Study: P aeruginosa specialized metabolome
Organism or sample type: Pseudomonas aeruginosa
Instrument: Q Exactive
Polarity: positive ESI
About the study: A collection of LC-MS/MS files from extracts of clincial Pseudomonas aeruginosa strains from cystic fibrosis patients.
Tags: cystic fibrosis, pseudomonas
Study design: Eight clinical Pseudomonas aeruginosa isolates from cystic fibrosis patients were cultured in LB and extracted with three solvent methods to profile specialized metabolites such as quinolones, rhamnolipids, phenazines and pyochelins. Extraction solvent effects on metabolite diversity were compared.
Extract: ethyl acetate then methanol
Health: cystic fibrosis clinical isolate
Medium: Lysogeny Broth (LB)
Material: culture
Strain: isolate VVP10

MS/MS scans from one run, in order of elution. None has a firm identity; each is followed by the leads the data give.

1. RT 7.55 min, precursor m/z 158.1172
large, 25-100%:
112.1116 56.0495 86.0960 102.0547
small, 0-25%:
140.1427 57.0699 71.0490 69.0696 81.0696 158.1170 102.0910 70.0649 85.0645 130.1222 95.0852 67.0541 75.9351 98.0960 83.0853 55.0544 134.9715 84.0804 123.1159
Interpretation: Likely formula C8H15NO2 ([M+H]+, ion C8H16NO2+).
Fragment ions: 158.1170 precursor; 130.1222 C7H16NO+ (loss of CO); 112.1116 C7H14N+ (loss of CH2O2); 102.0910 C5H12NO+ (loss of C3H4O); 102.0547 C4H8NO2+ (loss of C4H8); 98.0960 C6H12N+ (loss of C2H4O2); 95.0852 C7H11+ (loss of CH5NO2); 86.0960 C5H12N+ (loss of C3H4O2); 85.0645 C5H9O+ (loss of C3H7NO); 84.0804 C5H10N+ (loss of C3H6O2); 83.0853 C6H11+ (loss of C2H5NO2); 81.0696 C6H9+ (loss of C2H7NO2); 71.0490 C4H7O+ (loss of C4H9NO); 70.0649 C4H8N+ (loss of C4H8O2); 69.0696 C5H9+ (loss of C3H7NO2); 67.0541 C5H7+ (loss of C3H9NO2); 57.0699 C4H9+; 56.0495 C3H6N+; 55.0544 C4H7+

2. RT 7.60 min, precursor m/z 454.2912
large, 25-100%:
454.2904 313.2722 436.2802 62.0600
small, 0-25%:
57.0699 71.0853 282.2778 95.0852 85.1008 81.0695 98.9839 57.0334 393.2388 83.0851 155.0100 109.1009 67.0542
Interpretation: [M+H]+ of LPE 16:0, C21H44NO7P.

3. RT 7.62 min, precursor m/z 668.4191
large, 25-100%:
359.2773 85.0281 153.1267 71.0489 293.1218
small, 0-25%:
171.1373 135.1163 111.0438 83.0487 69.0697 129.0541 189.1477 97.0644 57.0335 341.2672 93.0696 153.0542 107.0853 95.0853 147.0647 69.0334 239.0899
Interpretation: Likely formula C32H58O13 ([M+NH4]+, ion C32H62NO13+).
Fragment ions: 341.2672 C20H37O4+; 189.1477 C10H21O3+; 171.1373 C10H19O2+; 153.1267 C10H17O+; 153.0542 C8H9O3+; 147.0647 C6H11O4+; 135.1163 C10H15+; 129.0541 C6H9O3+; 111.0438 C6H7O2+; 107.0853 C8H11+; 97.0644 C6H9O+; 95.0853 C7H11+; 93.0696 C7H9+; 85.0281 C4H5O2+; 83.0487 C5H7O+; 71.0489 C4H7O+; 69.0697 C5H9+; 69.0334 C4H5O+; 57.0335 C3H5O+
Chance of each structure for C32H58O13 [M+NH4]+: Rha-Rha-C10-C10, CCCCCCCC(CC(=O)O)OC(=O)CC(CCCCCCC)OC1OC(C)C(O)C(O)C1OC1OC(C)C(O)C(O)C1O 0.33; CCCCCCCC(CC(=O)O)OC(=O)CC(CCCCCCC)OC1OC(C)C(O)C(OC2OC(C)C(O)C(O)C2O)C1O 0.06; none of these 0.61

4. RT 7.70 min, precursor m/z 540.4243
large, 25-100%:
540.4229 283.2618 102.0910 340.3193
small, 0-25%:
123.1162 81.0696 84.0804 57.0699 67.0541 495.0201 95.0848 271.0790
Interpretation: Likely formula C31H57NO6 ([M+H]+, ion C31H58NO6+). Class: Fatty Acyls.
Fragment ions: 540.4229 precursor; 123.1162 C9H15+; 102.0910 C5H12NO+; 95.0848 C7H11+; 84.0804 C5H10N+; 81.0696 C6H9+; 67.0541 C5H7+; 57.0699 C4H9+
Chance of each structure for C31H57NO6 [M+H]+: CCCCCCCCCCCCCCCC(=O)OCCN1C(C)(C)CC(OC(=O)CCC(=O)O)CC1(C)C (in silico) 0.23; none of these 0.77

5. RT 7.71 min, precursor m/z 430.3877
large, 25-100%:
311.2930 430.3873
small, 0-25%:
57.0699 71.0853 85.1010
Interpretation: The ion is C25H52NO4+.

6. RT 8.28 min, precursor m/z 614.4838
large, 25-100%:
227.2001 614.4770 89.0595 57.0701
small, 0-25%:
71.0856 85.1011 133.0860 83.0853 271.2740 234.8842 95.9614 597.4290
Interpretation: Small ions: 133.0860 C6H13O3+, 89.0595 C4H9O2+, 85.1011 C6H13+, 83.0853 C6H11+, 71.0856 C5H11+, 57.0701 C4H9+. Commonly read as 133.0860 (polyethylene glycol unit), 89.0595 (polyethylene glycol unit), though other structures fit.

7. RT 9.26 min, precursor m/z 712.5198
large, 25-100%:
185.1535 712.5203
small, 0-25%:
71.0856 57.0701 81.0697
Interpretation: [M+NH4]+ of C36H70O12; best candidate, uncertain: CCCCCCCCC(=O)OCCOCCOCCOCCOCCOCCOCCOCCOCCOC(=O)CCCCCCCC.
Fragment ions: 712.5203 precursor; 185.1535 C11H21O2+; 81.0697 C6H9+; 71.0856 C5H11+; 57.0701 C4H9+
Chance of each structure for C36H70O12 [M+NH4]+: CCCCCCCCC(=O)OCCOCCOCCOCCOCCOCCOCCOCCOCCOC(=O)CCCCCCCC 0.68; none of these 0.32

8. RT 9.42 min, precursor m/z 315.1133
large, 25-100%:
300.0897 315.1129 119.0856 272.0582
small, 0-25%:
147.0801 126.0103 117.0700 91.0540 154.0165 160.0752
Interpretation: Ranked ion formulas (unconfirmed): C20H15N2O2+ 0.90. Under C20H15N2O2+: fragments: 160.0752 C10H10NO+, 117.0700 C9H9+, 91.0540 C7H7+.
